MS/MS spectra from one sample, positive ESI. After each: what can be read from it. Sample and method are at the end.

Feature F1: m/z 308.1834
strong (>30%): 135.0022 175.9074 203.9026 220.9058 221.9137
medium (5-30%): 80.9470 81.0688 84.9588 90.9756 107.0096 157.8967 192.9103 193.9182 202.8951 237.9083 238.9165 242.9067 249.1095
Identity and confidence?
Ion C15H27NNaO4+, likely [M+Na]+ of C15H27NO4; structure open. Much of the strong signal is not assigned to this ion. Energy setting: 30.

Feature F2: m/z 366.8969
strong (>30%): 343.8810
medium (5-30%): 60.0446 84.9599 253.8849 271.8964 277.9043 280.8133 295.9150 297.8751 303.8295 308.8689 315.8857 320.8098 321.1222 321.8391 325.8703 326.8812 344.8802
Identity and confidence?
Reads as inorganic or metal-containing ion. Energy setting: 25.

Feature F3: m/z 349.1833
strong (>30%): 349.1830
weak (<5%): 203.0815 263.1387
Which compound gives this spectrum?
Ion formula probably C14H30NaO8+. This ion alone may not settle the call. Energy setting: 20.

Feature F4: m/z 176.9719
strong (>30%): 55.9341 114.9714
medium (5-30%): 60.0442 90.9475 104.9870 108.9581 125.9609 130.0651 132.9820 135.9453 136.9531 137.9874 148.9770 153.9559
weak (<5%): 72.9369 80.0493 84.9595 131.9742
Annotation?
Reads as inorganic or metal-containing ion. Energy setting: 30.

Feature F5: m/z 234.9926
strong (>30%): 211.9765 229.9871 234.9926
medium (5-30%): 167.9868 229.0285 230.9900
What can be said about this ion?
Reads as inorganic or metal-containing ion. Energy setting: 10.

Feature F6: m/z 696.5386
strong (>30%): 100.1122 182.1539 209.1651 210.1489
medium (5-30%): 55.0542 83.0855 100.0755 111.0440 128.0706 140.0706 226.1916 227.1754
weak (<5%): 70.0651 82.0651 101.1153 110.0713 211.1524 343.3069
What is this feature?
Ion formula probably C36H70N7O6+. Energy setting: 50.
Assigned peaks: 343.3069: C18H39N4O2+ | 227.1754: C12H23N2O2+ | 226.1916: C12H24N3O+ | 210.1489: C12H20NO2+ | 209.1651: C12H21N2O+ | 182.1539: C11H20NO+ | 140.0706: C7H10NO2+ | 128.0706: C6H10NO2+ | 111.0440: C6H7O2+ | 100.1122: C6H14N+ | 100.0755: C5H10NO+ | 83.0855: C6H11+ | 70.0651: C4H8N+ | 55.0542: C4H7+

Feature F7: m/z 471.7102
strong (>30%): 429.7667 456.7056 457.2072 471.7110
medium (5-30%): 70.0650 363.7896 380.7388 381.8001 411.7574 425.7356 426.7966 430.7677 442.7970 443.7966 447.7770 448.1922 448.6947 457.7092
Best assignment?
Reads as inorganic or metal-containing ion. Energy setting: 25.

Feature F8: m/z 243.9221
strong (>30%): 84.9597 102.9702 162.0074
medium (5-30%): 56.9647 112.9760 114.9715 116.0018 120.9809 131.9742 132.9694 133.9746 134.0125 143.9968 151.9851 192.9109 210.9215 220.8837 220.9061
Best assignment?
Reads as inorganic or metal-containing ion. Energy setting: 30.

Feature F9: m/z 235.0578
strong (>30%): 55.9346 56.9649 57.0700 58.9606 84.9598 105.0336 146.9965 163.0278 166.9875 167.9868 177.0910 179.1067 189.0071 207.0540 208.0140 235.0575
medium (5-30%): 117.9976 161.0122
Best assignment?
Probably not a sample metabolite as such: calcium adduct ion, CaC7H14N3O2Na+. Energy setting: 30.

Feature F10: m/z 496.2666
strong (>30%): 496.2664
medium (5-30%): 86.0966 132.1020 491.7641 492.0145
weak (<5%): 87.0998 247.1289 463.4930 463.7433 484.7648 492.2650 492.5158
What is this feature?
Likely Prednisolamate, CCN(CC)CC(=O)OCC(=O)C1(O)CCC2C3CCC4=CC(=O)C=CC4(C)C3C(O)CC21C (C27H39NO6, [M+Na]+). Energy setting: 10.
Possible structures for C27H39NO6 [M+Na]+ (probability): Prednisolamate, CCN(CC)CC(=O)OCC(=O)C1(O)CCC2C3CCC4=CC(=O)C=CC4(C)C3C(O)CC21C (74%) | none of these (26%)
Assigned peaks: 496.2664: C27H39NNaO6+ (precursor) | 132.1020: C6H14NO2+ | 86.0966: C5H12N+

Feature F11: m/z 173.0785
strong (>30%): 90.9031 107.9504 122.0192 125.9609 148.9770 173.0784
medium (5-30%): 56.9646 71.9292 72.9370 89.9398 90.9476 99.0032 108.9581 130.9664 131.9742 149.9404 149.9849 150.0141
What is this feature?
Ion formula probably C6H14NaO4+. The call may need more than this one scan. Much of the strong signal is not assigned to this ion. Energy setting: 30.

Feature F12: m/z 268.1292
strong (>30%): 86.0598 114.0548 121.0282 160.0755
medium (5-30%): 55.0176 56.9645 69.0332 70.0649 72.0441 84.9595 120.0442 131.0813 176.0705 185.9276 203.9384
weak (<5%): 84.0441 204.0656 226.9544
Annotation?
Ion formula probably C12H18N3O4+. Energy setting: 50.
Assigned peaks: 204.0656: C11H10NO3+ | 176.0705: C10H10NO2+ | 160.0755: C10H10NO+ | 131.0813: C5H11N2O2+ | 121.0282: C7H5O2+ | 120.0442: C7H6NO+ | 114.0548: C5H8NO2+ | 86.0598: C4H8NO+ | 84.0441: C4H6NO+ | 72.0441: C3H6NO+ | 70.0649: C4H8N+ | 69.0332: C4H5O+ | 55.0176: C3H3O+

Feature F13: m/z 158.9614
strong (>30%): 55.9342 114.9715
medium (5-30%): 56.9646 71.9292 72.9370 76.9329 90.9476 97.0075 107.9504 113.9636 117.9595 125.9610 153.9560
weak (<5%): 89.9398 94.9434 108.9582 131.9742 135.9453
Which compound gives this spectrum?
Reads as inorganic or metal-containing ion. Energy setting: 30.

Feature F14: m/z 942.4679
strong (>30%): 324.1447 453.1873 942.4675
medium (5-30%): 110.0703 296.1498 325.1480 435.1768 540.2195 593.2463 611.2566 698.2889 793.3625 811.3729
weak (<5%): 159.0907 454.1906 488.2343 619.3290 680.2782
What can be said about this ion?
Tentatively CC(C)CC(NC(=O)C(CC(C)C)NC(=O)C(CO)NC(=O)C(C)NC(=O)C(CO)NC(=O)C(CCC(=O)O)NC(=O)C(Cc1c[nH]c2ccccc12)NC(=O)C(N)Cc1cnc[nH]1)C(=O)O or a related isomer (C43H63N11O13, [M+H]+). A better scan would help confirm this. Energy setting: 20.
Possible structures for C43H63N11O13 [M+H]+ (probability): CC(C)CC(NC(=O)C(CC(C)C)NC(=O)C(CO)NC(=O)C(C)NC(=O)C(CO)NC(=O)C(CCC(=O)O)NC(=O)C(Cc1c[nH]c2ccccc12)NC(=O)C(N)Cc1cnc[nH]1)C(=O)O (61%) | none of these (39%)
Assigned peaks: 942.4675: C43H64N11O13+ (precursor) | 811.3729: C37H51N10O11+ | 793.3625: C37H49N10O10+ | 698.2889: C31H40N9O10+ | 619.3290: C26H47N6O11+ | 110.0703: C5H8N3+

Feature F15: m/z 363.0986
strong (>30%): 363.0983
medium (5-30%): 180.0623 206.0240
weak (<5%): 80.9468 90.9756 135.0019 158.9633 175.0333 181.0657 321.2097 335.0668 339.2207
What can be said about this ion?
Ion C15H20N2NaO5S+, likely [M+Na]+ of C15H20N2O5S; structure open. Energy setting: 25.
Assigned peaks: 363.0983: C15H20N2NaO5S+ (precursor) | 335.0668: C13H16N2NaO5S+ | 206.0240: C8H9NNaO2S+ | 180.0623: C7H11NNaO3+

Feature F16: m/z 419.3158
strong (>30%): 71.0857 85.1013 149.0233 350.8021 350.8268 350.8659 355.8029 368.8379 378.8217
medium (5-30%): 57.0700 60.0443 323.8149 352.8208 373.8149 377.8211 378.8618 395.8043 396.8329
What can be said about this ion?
Ion formula probably C26H43O4+. Energy setting: 25.

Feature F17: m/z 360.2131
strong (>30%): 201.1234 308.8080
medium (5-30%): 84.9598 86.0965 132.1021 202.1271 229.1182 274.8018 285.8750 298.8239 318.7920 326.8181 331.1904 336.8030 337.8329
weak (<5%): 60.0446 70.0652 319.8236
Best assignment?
Ion C16H30N3O6+, likely [M+H]+ of C16H29N3O6; structure open. Energy setting: 25.
Possible structures for C16H29N3O6 [M+H]+ (probability): Ile-Asp-Ile, CCC(C)C(N)C(=O)NC(CC(=O)O)C(=O)NC(C(=O)O)C(C)CC (18%) | Leu-Asp-Ile, CCC(C)C(NC(=O)C(CC(=O)O)NC(=O)C(N)CC(C)C)C(=O)O (9%) | Leu-Asp-Leu, CC(C)CC(N)C(=O)NC(CC(=O)O)C(=O)NC(CC(C)C)C(=O)O (9%) | Asp-Leu-Ile, CCC(C)C(NC(=O)C(CC(C)C)NC(=O)C(N)CC(=O)O)C(=O)O (5%) | none of these (59%)
Assigned peaks: 229.1182: C10H17N2O4+ | 201.1234: C9H17N2O3+ | 132.1021: C6H14NO2+ | 86.0965: C5H12N+ | 70.0652: C4H8N+ | 60.0446: C2H6NO+

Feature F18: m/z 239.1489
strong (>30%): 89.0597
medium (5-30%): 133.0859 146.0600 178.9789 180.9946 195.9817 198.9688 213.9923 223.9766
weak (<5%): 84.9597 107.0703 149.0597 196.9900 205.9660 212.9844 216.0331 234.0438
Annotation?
Tentatively pentaethylene glycol, OCCOCCOCCOCCOCCO or a related isomer (C10H22O6, [M+H]+). Energy setting: 25.
Possible structures for C10H22O6 [M+H]+ (probability): pentaethylene glycol, OCCOCCOCCOCCOCCO (43%) | 2-[2-[1-[2-(2-hydroxyethoxy)ethoxy]ethoxy]ethoxy]ethanol, CC(OCCOCCO)OCCOCCO (5%) | none of these (52%)
Assigned peaks: 133.0859: C6H13O3+ | 89.0597: C4H9O2+

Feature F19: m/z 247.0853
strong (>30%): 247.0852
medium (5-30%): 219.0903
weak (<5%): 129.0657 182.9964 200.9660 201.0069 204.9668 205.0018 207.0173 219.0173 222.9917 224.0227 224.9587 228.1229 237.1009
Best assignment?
Probably not a sample metabolite as such: calcium adduct ion, CaC9H19O5+. A better scan would help confirm this. Energy setting: 10.

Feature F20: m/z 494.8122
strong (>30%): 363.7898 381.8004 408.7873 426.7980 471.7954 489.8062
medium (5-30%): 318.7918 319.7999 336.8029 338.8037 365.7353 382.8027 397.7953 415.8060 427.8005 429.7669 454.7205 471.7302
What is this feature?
Reads as inorganic or metal-containing ion. Energy setting: 25.

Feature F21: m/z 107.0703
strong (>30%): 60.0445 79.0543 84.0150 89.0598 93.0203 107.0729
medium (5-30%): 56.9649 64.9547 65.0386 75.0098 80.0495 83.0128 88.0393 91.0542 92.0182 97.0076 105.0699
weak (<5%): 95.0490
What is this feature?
Ion formula probably C4H11O3+. Energy setting: 10.

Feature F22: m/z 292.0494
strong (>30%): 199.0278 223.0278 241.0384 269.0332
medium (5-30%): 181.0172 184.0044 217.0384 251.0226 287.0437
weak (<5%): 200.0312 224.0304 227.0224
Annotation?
Reads as metal adduct ion. Energy setting: 20.

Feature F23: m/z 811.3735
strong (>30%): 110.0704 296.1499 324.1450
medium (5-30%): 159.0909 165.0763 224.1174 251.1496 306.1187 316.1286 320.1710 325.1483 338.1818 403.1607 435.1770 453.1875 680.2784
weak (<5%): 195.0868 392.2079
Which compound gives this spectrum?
Ion C37H51N10O11+, likely [M+H]+ of C37H50N10O11; structure open. Energy setting: 30.
Assigned peaks: 680.2784: C31H38N9O9+ | 316.1286: C16H18N3O4+ | 224.1174: C14H14N3+ | 159.0909: C10H11N2+ | 110.0704: C5H8N3+

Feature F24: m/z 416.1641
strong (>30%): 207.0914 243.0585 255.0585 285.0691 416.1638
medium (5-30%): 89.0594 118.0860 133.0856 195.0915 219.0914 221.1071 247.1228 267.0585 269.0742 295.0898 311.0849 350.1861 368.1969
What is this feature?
Ion C21H26N3O4S+, likely [M+H]+ of C21H25N3O4S; structure open. Likely class: Benzothiazepines. Energy setting: 25.
Assigned peaks: 416.1638: C21H26N3O4S+ (precursor) | 368.1969: C21H26N3O3+ | 350.1861: C21H24N3O2+ | 311.0849: C17H15N2O2S+ | 295.0898: C17H15N2OS+ | 285.0691: C15H13N2O2S+ | 269.0742: C15H13N2OS+ | 267.0585: C15H11N2OS+ | 255.0585: C14H11N2OS+ | 247.1228: C17H15N2+ | 243.0585: C13H11N2OS+ | 221.1071: C15H13N2+ | 219.0914: C15H11N2+ | 207.0914: C14H11N2+ | 195.0915: C13H11N2+ | 118.0860: C5H12NO2+

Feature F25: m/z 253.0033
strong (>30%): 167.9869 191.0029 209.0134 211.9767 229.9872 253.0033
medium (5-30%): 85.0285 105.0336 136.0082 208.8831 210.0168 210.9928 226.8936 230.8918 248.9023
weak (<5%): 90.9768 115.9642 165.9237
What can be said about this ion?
Reads as inorganic or metal-containing ion. Energy setting: 25.

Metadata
Source given for the study: Homo sapiens
Title: Recurrent unidentified spectra of human plasma (consensus spectra)
